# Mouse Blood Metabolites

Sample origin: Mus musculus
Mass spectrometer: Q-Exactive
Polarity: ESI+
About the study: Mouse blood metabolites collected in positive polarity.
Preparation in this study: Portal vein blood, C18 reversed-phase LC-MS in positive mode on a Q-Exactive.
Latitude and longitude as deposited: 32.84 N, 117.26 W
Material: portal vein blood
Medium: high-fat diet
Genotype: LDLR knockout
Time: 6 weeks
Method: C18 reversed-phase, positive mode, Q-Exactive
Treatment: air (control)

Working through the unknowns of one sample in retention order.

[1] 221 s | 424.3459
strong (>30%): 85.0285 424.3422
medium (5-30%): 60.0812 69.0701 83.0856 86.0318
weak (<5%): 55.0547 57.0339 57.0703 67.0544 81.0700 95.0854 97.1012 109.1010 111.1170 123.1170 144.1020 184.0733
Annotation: Best ion formula, uncertain: C25H46NO4+. This scan alone may not settle the call.
Fragment ions: 424.3422 = C25H46NO4+ precursor; 144.1020 = C7H14NO2+; 85.0285 = C4H5O2+; 83.0856 = C6H11+; 69.0701 = C5H9+; 60.0812 = C3H10N+

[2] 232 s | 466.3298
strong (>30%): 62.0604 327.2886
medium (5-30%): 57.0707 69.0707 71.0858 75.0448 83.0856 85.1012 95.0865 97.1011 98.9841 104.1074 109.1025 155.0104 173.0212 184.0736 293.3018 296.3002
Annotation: Tentatively the lipid LPE O-18:1 (C23H48NO6P, [M+H]+).
Fragment ions: 327.2886 = C20H39O3+; 184.0736 = C5H15NO4P+; 173.0212 = C3H10O6P+; 155.0104 = C3H8O5P+; 104.1074 = C5H14NO+; 98.9841 = H4O4P+; 97.1011 = C7H13+; 95.0865 = C7H11+; 85.1012 = C6H13+; 83.0856 = C6H11+; 75.0448 = C3H7O2+; 71.0858 = C5H11+; 69.0707 = C5H9+; 62.0604 = C2H8NO+; 57.0707 = C4H9+

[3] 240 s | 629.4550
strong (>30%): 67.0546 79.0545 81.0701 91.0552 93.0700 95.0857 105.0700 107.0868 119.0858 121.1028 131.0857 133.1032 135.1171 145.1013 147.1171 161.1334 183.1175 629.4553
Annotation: Small ions: 161.1334 C12H17+, 147.1171 C11H15+, 145.1013 C11H13+, 135.1171 C10H15+, 131.0857 C10H11+, 119.0858 C9H11+, 107.0868 C8H11+, 105.0700 C8H9+, 95.0857 C7H11+, 93.0700 C7H9+, 91.0552 C7H7+, 81.0701 C6H9+, 79.0545 C6H7+, 67.0546 C5H7+. Often a marker: 91.0552 (benzyl or tropylium); isomers are possible. No formula scored well. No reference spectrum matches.

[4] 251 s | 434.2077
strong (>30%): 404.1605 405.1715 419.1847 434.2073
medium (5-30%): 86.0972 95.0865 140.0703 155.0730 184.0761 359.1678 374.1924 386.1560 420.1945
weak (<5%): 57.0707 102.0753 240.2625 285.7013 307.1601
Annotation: Small ions: 95.0865 C7H11+, 86.0972 C5H12N+. No formula scored well. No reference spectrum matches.

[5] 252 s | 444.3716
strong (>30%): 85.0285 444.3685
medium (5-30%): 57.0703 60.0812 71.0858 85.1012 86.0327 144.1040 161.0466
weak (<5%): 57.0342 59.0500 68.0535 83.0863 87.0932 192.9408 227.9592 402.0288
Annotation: Best ion formula, uncertain: C25H50NO5+.
Fragment ions: 444.3685 = C25H50NO5+ precursor; 85.1012 = C6H13+; 85.0285 = C4H5O2+; 71.0858 = C5H11+; 60.0812 = C3H10N+; 57.0703 = C4H9+
Ranked candidates for C25H49NO5 [M+H]+: CCCCCCCCCCCCCCCCOCC(=O)OC(CC(=O)[O-])C[N+](C)(C)C (in silico): 0.20; none of these: 0.80

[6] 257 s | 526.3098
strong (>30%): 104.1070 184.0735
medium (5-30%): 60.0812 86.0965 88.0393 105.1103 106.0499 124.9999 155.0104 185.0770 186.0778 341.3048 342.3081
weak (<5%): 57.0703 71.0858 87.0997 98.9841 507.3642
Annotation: Tentatively the lipid LPS 18:0 (C24H48NO9P, [M+H]+).
Fragment ions: 341.3048 = C21H41O3+; 184.0735 = C5H15NO4P+; 155.0104 = C3H8O5P+; 124.9999 = C2H6O4P+; 106.0499 = C3H8NO3+; 104.1070 = C5H14NO+; 88.0393 = C3H6NO2+; 86.0965 = C5H12N+; 60.0812 = C3H10N+

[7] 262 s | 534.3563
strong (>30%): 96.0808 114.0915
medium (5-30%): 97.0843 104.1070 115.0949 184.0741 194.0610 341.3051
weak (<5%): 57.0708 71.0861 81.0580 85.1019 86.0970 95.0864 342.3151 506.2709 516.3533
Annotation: Candidate ion formulas, none certain: C27H53NO7P+ 0.66; C34H48NO4+ 0.18. If right, neutral C27H52NO7P, [M+H]+. If C27H53NO7P+: peaks explained: 341.3051 C21H41O3+, 194.0610 C13H8NO+, 184.0741 C5H15NO4P+, 114.0915 C6H12NO+, 104.1070 C5H14NO+, 96.0808 C6H10N+, 57.0708 C4H9+. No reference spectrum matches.

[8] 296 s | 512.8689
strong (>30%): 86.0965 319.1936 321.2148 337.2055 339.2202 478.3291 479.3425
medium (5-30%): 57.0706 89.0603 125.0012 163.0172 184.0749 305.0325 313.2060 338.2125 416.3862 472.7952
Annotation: Small ions: 89.0603 C4H9O2+, 86.0965 C5H12N+, 57.0706 C4H9+. No formula scored well. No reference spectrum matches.

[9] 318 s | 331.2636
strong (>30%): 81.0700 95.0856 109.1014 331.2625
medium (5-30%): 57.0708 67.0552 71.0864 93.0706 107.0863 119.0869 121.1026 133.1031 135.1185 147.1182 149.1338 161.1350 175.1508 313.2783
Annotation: Tentatively the lipid FA 22:4;O (C22H36O3, [M+H-H2O]+).
Fragment ions: 331.2625 = C22H35O2+ precursor; 109.1014 = C8H13+; 107.0863 = C8H11+; 95.0856 = C7H11+; 93.0706 = C7H9+; 81.0700 = C6H9+; 71.0864 = C5H11+; 67.0552 = C5H7+; 57.0708 = C4H9+

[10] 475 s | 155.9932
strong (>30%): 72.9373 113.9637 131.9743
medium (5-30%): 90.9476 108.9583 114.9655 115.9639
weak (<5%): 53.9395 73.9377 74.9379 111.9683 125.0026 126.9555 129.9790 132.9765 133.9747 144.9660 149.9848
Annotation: Likely inorganic or metal-containing ion.
